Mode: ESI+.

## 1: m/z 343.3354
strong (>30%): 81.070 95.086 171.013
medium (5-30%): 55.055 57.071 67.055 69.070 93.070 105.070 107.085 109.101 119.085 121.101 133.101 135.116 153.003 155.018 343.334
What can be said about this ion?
Ion formula probably C25H43+. Estimated probability 0.73. Elutes at 0.2 min.
Peak assignments: 55.055 C4H7+ | 57.071 C4H9+ | 67.055 C5H7+ | 69.070 C5H9+ | 81.070 C6H9+ | 93.070 C7H9+ | 95.086 C7H11+ | 105.070 C8H9+ | 107.085 C8H11+ | 109.101 C8H13+ | 119.085 C9H11+ | 121.101 C9H13+ | 133.101 C10H13+ | 135.116 C10H15+ | 343.334 C25H43+ (precursor)

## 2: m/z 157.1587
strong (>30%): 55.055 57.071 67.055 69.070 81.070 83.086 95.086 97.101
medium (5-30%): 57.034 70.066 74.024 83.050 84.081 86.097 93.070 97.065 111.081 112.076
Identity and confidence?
Fragments with one fitting formula: 97.101 C7H13+, 86.097 C5H12N+, 84.081 C5H10N+, 83.086 C6H11+, 69.070 C5H9+, 57.071 C4H9+, 57.034 C3H5O+, 55.055 C4H7+. Commonly read as 86.097 (leucine or isoleucine immonium), 84.081 (lysine or pipecolate immonium), though other structures fit. Formula: undetermined. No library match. Elutes at 0.2 min.

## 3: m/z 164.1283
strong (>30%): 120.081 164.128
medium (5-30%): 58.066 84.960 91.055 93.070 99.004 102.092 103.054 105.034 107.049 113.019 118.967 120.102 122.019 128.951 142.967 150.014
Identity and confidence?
Ion formula probably C7H18NO3+. Much of the strong signal is not assigned to this ion. Elutes at 0.3 min.

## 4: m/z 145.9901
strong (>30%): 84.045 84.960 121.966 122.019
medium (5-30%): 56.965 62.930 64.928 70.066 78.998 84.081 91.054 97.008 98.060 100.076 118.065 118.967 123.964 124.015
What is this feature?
Formula: undetermined. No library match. Elutes at 0.3 min.

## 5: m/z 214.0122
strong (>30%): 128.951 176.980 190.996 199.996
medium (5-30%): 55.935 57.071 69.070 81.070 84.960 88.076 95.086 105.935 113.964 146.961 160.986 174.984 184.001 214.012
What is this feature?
Likely inorganic or metal-containing ion. Estimated probability 0.80. Elutes at 0.3 min.

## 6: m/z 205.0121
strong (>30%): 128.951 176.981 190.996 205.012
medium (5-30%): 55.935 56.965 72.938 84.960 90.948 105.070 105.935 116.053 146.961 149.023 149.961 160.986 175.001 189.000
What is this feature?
Probably not a sample metabolite as such: iron adduct ion, FeC2H12N3O3Na+. Estimated probability 0.96. Elutes at 0.3 min.

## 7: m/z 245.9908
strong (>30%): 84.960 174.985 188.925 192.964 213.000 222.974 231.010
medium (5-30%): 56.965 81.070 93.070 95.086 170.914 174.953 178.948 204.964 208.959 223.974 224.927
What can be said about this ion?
Likely inorganic or metal-containing ion. Estimated probability 0.80. Elutes at 0.3 min.

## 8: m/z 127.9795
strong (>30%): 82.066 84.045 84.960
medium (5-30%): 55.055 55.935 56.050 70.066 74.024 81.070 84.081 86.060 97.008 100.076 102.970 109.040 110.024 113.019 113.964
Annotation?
Formula: undetermined. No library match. Elutes at 0.3 min.

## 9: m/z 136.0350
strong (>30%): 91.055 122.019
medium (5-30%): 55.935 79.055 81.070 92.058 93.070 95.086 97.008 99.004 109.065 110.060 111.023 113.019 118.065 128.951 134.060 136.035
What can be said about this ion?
Fragments with one fitting formula: 91.055 C7H7+. Commonly read as 91.055 (benzyl or tropylium), though other structures fit. Formula: undetermined. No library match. Elutes at 0.3 min.

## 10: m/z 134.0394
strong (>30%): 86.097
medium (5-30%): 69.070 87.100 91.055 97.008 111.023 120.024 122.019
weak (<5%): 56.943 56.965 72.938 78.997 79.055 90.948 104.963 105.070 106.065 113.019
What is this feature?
Fragments with one fitting formula: 69.070 C5H9+. Formula: undetermined. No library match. Elutes at 0.4 min.

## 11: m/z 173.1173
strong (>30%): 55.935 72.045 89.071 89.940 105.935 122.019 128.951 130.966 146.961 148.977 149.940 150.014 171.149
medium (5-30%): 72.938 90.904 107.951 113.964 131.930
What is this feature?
Formula: undetermined. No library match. Elutes at 0.5 min.

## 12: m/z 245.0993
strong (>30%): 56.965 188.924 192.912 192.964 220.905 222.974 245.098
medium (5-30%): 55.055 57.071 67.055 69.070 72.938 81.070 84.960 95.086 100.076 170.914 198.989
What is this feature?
Fragments with one fitting formula: 100.076 C5H10NO+, 95.086 C7H11+, 81.070 C6H9+, 69.070 C5H9+, 67.055 C5H7+, 57.071 C4H9+, 55.055 C4H7+. Formula: undetermined. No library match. Elutes at 0.6 min.

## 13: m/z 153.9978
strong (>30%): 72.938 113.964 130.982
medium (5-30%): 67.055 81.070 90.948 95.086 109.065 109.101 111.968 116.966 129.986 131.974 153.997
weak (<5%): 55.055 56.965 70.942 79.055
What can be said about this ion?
Formula: undetermined. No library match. Elutes at 0.6 min.

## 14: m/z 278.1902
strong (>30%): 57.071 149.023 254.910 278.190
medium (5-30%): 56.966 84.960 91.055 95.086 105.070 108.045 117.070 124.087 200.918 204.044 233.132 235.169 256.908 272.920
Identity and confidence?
The ion is C20H24N+. A better scan would help confirm this. Much of the strong signal is not assigned to this ion. Elutes at 0.8 min.

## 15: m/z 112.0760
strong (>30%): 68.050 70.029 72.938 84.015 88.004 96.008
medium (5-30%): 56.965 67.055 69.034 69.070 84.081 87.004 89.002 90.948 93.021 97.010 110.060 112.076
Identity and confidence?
Ion formula probably C6H10NO+. Another ion of the same compound would help confirm this. Much of the strong signal is not assigned to this ion. Elutes at 1.0 min.

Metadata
Instrument: Q Exactive Plus
Sample: run type: blank; method: C8 column, positive mode, Q Exactive Plus
Study: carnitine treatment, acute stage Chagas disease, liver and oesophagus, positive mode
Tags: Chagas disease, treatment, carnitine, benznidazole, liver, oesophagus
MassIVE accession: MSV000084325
